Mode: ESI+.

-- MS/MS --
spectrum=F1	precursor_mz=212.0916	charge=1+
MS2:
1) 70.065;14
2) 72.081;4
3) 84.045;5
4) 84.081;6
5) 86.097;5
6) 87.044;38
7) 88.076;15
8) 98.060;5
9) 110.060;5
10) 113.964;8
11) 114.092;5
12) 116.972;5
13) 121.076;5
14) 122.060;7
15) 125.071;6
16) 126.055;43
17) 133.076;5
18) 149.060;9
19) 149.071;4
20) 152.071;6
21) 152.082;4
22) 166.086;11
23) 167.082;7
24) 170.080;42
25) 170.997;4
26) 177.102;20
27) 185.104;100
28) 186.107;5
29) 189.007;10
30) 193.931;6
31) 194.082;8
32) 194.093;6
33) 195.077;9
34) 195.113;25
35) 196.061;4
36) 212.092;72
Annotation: Best ion formula, uncertain: C10H14NO4+. Observed at 0.5 min.

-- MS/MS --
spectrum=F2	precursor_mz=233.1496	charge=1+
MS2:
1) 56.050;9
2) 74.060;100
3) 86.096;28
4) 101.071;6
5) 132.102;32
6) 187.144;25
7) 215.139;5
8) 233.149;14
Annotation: C10H21N2O4+; most likely C10H20N2O4 as [M+H]+. No structure assigned. Class: Carboxylic acids and derivatives. (p = 0.99). Observed at 0.6 min.
Assigned peaks: 56.050 C3H6N+; 74.060 C3H8NO+; 86.096 C5H12N+; 101.071 C4H9N2O+; 132.102 C6H14NO2+; 187.144 C9H19N2O2+ loss of CH2O2; 215.139 C10H19N2O3+ loss of H2O; 233.149 C10H21N2O4+ (precursor)
Possible structures for C10H20N2O4 [M+H]+ (probability): Threonylleucine, CC(C)CC(NC(=O)C(N)C(C)O)C(=O)O 0.30; Thr-Ile, CCC(C)C(NC(=O)C(N)C(C)O)C(=O)O 0.10; not listed 0.60

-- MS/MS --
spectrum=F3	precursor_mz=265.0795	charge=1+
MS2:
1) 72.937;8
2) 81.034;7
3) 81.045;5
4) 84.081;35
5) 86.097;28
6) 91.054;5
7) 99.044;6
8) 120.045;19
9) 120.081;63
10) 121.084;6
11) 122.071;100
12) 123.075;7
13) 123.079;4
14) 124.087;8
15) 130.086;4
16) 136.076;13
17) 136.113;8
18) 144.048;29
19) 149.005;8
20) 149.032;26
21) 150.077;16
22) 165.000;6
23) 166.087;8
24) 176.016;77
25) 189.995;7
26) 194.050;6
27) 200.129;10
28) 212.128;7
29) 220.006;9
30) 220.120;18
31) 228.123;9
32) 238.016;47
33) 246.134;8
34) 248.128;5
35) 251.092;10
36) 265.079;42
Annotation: The ion is C10H14N2NaO5+. Observed at 0.5 min.

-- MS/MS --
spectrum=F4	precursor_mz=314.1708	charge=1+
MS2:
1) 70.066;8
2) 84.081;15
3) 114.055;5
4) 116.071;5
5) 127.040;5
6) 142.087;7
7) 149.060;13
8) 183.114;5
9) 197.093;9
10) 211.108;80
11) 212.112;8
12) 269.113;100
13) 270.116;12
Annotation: Best ion formula, uncertain: C14H24N3O5+. (p = 0.66). Observed at 0.5 min.
Assigned peaks: 70.066 C4H8N+; 84.081 C5H10N+; 114.055 C5H8NO2+; 116.071 C5H10NO2+; 127.040 C6H7O3+; 142.087 C7H12NO2+; 149.060 C9H9O2+; 183.114 C9H15N2O2+; 197.093 C9H13N2O3+; 211.108 C10H15N2O3+; 269.113 C12H17N2O5+ loss of C2H7N

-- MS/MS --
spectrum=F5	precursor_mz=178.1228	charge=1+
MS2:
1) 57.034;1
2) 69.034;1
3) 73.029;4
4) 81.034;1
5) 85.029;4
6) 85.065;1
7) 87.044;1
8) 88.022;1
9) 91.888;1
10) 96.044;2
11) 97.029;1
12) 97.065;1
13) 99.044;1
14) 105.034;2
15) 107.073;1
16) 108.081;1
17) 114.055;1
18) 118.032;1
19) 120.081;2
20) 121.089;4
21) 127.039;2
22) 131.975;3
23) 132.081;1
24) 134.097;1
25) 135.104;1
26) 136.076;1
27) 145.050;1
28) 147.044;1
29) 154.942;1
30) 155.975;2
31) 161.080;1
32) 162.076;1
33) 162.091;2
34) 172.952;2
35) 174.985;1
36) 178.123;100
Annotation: Neutral losses: C3H6 to 136.076, C2H6O to 132.081. Low-mass fragments fit 136.076 C8H10NO+, 134.097 C9H12N+, 132.081 C9H10N+, 120.081 C8H10N+, 108.081 C7H10N+, 97.065 C6H9O+, 96.044 C5H6NO+, 85.065 C5H9O+, 81.034 C5H5O+, 69.034 C4H5O+, 57.034 C3H5O+. Formula: undetermined. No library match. Observed at 0.5 min.

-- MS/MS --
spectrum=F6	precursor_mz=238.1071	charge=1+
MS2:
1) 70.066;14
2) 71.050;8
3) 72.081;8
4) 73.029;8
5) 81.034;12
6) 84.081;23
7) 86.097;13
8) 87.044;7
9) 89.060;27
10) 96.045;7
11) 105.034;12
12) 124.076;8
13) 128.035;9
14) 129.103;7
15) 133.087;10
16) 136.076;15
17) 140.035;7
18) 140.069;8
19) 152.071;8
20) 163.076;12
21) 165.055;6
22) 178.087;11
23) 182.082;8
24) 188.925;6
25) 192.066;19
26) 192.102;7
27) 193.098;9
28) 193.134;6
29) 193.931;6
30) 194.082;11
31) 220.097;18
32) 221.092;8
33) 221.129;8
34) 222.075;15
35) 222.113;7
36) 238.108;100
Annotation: Tentatively 3-(4-hydroxyphenyl)-2-(propanoylamino)propanoic acid, CCC(=O)NC(Cc1ccc(O)cc1)C(=O)O (C12H15NO4, [M+H]+). (p = 0.55). Observed at 0.5 min.
Assigned peaks: 70.066 C4H8N+; 71.050 C4H7O+; 72.081 C4H10N+; 73.029 C3H5O2+; 81.034 C5H5O+; 84.081 C5H10N+; 86.097 C5H12N+; 87.044 C4H7O2+; 89.060 C4H9O2+; 96.045 C5H6NO+; 105.034 C7H5O+; 124.076 C7H10NO+; 128.035 C5H6NO3+; 133.087 C6H13O3+; 136.076 C8H10NO+; 140.035 C6H6NO3+ loss of C6H10O; 152.071 C8H10NO2+ loss of C4H6O2; 163.076 C10H11O2+ loss of C2H5NO2; 165.055 C9H9O3+ loss of C3H7NO; 178.087 C10H12NO2+ loss of C2H4O2; 182.082 C9H12NO3+ loss of C3H4O; 192.066 C10H10NO3+ loss of C2H6O; 192.102 C11H14NO2+ loss of CH2O2; 194.082 C10H12NO3+ loss of C2H4O; 220.097 C12H14NO3+ loss of H2O; 222.075 C11H12NO4+ loss of CH4; 238.108 C12H16NO4+ (precursor)
Possible structures for C12H15NO4 [M+H]+ (probability): 3-(4-hydroxyphenyl)-2-(propanoylamino)propanoic acid, CCC(=O)NC(Cc1ccc(O)cc1)C(=O)O 0.55; not listed 0.45

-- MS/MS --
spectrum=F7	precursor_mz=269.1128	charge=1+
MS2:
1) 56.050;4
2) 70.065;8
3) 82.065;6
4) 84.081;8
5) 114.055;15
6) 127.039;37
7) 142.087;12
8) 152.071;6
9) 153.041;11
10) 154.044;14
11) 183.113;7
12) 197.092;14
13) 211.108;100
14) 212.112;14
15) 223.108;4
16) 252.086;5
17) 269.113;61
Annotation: Best ion formula, uncertain: C12H17N2O5+. This scan alone may not settle the call. (p = 0.89). Observed at 0.5 min.
Assigned peaks: 56.050 C3H6N+; 70.065 C4H8N+; 82.065 C5H8N+; 84.081 C5H10N+; 114.055 C5H8NO2+; 127.039 C6H7O3+; 142.087 C7H12NO2+; 152.071 C8H10NO2+; 183.113 C9H15N2O2+ loss of C3H2O3; 197.092 C9H13N2O3+ loss of C3H4O2; 211.108 C10H15N2O3+ loss of C2H2O2; 223.108 C11H15N2O3+ loss of CH2O2; 252.086 C12H14NO5+ loss of NH3; 269.113 C12H17N2O5+ (precursor)

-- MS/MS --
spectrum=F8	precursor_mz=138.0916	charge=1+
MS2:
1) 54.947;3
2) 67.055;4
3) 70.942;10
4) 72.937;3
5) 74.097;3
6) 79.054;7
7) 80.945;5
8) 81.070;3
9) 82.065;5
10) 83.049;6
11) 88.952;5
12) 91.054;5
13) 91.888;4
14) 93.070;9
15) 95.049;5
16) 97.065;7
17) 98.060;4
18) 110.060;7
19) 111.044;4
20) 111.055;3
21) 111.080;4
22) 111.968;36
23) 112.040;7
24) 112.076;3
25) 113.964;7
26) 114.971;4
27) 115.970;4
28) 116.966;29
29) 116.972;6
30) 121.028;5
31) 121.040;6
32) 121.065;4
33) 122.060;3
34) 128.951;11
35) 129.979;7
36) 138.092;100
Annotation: Best ion formula, uncertain: C8H12NO+. This spectrum alone may not be enough to confirm it. Observed at 0.5 min.

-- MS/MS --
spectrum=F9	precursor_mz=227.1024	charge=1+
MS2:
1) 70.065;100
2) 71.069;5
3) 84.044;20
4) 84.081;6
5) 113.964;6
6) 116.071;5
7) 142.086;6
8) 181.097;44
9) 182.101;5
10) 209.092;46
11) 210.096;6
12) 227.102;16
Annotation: Likely Cyclo(Pro-Glu), O=C(O)CCC1NC(=O)C2CCCN2C1=O or a close isomer (C10H14N2O4, [M+H]+). Class: Carboxylic acids and derivatives. (p = 0.73). Observed at 0.5 min.
Assigned peaks: 70.065 C4H8N+; 84.044 C4H6NO+; 84.081 C5H10N+; 116.071 C5H10NO2+; 142.086 C7H12NO2+ loss of C3H3NO2; 181.097 C9H13N2O2+ loss of CH2O2; 209.092 C10H13N2O3+ loss of H2O; 227.102 C10H15N2O4+ (precursor)
Possible structures for C10H14N2O4 [M+H]+ (probability): Cyclo(Pro-Glu), O=C(O)CCC1NC(=O)C2CCCN2C1=O 0.73; not listed 0.27

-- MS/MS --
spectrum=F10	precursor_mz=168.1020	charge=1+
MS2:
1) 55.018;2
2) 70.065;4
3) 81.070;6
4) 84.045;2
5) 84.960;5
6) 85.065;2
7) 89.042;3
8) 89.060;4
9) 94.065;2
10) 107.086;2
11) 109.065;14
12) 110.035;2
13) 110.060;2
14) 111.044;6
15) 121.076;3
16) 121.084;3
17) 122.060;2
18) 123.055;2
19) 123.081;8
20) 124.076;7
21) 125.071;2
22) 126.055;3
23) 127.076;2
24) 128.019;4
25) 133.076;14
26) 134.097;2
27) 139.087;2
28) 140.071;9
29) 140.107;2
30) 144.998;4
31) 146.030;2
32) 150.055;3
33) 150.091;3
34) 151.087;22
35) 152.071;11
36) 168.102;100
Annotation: The ion is C9H14NO2+. (p = 0.93). Observed at 0.5 min.
Assigned peaks: 55.018 C3H3O+; 70.065 C4H8N+ loss of C5H6O2; 81.070 C6H9+ loss of C3H5NO2; 84.045 C4H6NO+ loss of C5H8O; 85.065 C5H9O+ loss of C4H5NO; 94.065 C6H8N+ loss of C3H6O2; 107.086 C8H11+ loss of CH3NO2; 109.065 C7H9O+ loss of C2H5NO; 110.060 C6H8NO+ loss of C3H6O; 111.044 C6H7O2+ loss of C3H7N; 122.060 C7H8NO+ loss of C2H6O; 123.081 C8H11O+ loss of CH3NO; 124.076 C7H10NO+ loss of C2H4O; 126.055 C6H8NO2+ loss of C3H6; 127.076 C7H11O2+ loss of C2H3N; 140.071 C7H10NO2+ loss of C2H4; 140.107 C8H14NO+ loss of CO; 150.091 C9H12NO+ loss of H2O; 152.071 C8H10NO2+ loss of CH4; 168.102 C9H14NO2+ (precursor)
Possible structures for C9H13NO2 [M+H]+ (probability): Azaspirodecanedione, O=C1CC2(CCCC2)CC(=O)N1 0.25; pyrithyldione, CCC1(CC)C(=O)C=CN=C1O 0.09; 4-hydroxy-4a,5,6,7,8,8a-hexahydro-1H-quinolin-2-one, O=C1C=C(O)C2CCCCC2N1 0.04; not listed 0.62

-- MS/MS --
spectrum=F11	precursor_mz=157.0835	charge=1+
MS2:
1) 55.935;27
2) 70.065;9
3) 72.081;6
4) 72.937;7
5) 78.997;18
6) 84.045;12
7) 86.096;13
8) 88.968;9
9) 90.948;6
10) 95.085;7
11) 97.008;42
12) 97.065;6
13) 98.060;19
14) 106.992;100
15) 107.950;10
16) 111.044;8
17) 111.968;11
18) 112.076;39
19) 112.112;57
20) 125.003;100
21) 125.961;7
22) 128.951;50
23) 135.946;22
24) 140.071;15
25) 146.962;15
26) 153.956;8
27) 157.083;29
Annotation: Low-mass fragments fit 112.076 C6H10NO+, 111.044 C6H7O2+, 98.060 C5H8NO+, 84.045 C4H6NO+. Formula: undetermined. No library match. Observed at 0.6 min.

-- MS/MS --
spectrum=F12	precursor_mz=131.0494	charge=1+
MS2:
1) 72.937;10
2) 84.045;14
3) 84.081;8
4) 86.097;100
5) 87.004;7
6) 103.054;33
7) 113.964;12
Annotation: Neutral losses: CO to 103.054. Low-mass fragments fit 103.054 C8H7+, 84.081 C5H10N+. Formula: undetermined. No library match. Observed at 0.5 min.

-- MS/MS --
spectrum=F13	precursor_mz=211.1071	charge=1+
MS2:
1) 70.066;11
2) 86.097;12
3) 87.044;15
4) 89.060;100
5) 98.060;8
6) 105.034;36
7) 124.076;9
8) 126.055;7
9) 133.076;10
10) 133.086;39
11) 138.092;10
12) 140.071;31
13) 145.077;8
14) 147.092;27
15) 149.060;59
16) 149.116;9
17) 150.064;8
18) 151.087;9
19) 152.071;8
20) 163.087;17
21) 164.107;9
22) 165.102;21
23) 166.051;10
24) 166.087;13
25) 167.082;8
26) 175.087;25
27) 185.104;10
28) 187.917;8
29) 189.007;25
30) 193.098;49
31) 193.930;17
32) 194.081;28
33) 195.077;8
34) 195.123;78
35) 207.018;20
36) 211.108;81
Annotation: C10H15N2O3+; most likely C10H14N2O3 as [M+H]+. No structure assigned. (p = 0.80). Observed at 0.6 min.
Assigned peaks: 70.066 C4H8N+; 86.097 C5H12N+; 87.044 C4H7O2+; 89.060 C4H9O2+; 98.060 C5H8NO+; 105.034 C7H5O+; 124.076 C7H10NO+ loss of C3H5NO2; 126.055 C6H8NO2+ loss of C4H7NO; 133.076 C8H9N2+ loss of C2H6O3; 133.086 C6H13O3+ loss of C4H2N2; 138.092 C8H12NO+ loss of C2H3NO2; 140.071 C7H10NO2+ loss of C3H5NO; 145.077 C9H9N2+ loss of CH6O3; 147.092 C9H11N2+ loss of CH2O2 + H2O; 149.060 C9H9O2+ loss of CH6N2O; 151.087 C8H11N2O+ loss of C2H4O2; 152.071 C8H10NO2+ loss of C2H5NO; 163.087 C9H11N2O+ loss of CH4O2; 165.102 C9H13N2O+ loss of CH2O2; 166.051 C8H8NO3+ loss of C2H7N; 166.087 C9H12NO2+ loss of CH3NO; 167.082 C8H11N2O2+ loss of C2H4O; 175.087 C10H11N2O+ loss of 2 H2O; 193.098 C10H13N2O2+ loss of H2O; 194.081 C10H12NO3+ loss of NH3; 195.077 C9H11N2O3+ loss of CH4; 211.108 C10H15N2O3+ (precursor)

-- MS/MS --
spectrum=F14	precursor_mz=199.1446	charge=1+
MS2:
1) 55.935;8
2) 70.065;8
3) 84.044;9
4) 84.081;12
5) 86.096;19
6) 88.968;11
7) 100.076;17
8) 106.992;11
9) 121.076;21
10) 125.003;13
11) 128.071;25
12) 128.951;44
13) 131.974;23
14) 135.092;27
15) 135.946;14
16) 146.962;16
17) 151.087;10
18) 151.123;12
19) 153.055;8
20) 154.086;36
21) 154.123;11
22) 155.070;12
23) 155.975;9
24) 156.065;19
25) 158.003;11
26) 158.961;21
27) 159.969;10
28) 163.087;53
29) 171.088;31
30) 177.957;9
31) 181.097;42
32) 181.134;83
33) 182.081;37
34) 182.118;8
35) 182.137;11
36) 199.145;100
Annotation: The ion is C10H19N2O2+. This scan alone may not settle the call. Observed at 0.5 min.

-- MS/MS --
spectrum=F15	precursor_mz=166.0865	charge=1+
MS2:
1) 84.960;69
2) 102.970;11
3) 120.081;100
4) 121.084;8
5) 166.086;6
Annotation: [M+H]+ of C9H11NO2, probably Phenylalanine, NC(Cc1ccccc1)C(=O)O. (p = 0.83). Observed at 0.6 min.
Assigned peaks: 120.081 C8H10N+ phenylalanine immonium; 166.086 C9H12NO2+ (precursor)
Possible structures for C9H11NO2 [M+H]+ (probability): Phenylalanine, NC(Cc1ccccc1)C(=O)O 0.83; not listed 0.17

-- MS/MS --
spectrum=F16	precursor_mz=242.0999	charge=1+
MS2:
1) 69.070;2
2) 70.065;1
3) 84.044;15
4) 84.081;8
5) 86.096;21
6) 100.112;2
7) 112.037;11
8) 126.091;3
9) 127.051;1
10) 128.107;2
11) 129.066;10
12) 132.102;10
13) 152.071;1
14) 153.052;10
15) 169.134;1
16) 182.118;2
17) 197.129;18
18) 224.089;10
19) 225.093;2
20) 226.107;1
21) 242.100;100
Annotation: Tentatively pantothenic acid, CC(C)(CO)C(O)C(=O)NCCC(=O)O (C9H17NO5, [M+Na]+). (p = 0.59). Observed at 0.6 min.
Assigned peaks: 69.070 C5H9+; 70.065 C4H8N+; 84.044 C4H6NO+; 84.081 C5H10N+; 86.096 C5H12N+; 100.112 C6H14N+; 112.037 C3H7NNaO2+; 126.091 C7H12NO+; 128.107 C7H14NO+; 132.102 C6H14NO2+; 152.071 C8H10NO2+ loss of CH7NaO3; 153.052 C6H10NaO3+ loss of C3H7NO2; 224.089 C9H15NNaO4+ loss of H2O; 242.100 C9H17NNaO5+ (precursor)
Possible structures for C9H17NO5 [M+Na]+ (probability): pantothenic acid, CC(C)(CO)C(O)C(=O)NCCC(=O)O 0.59; not listed 0.41
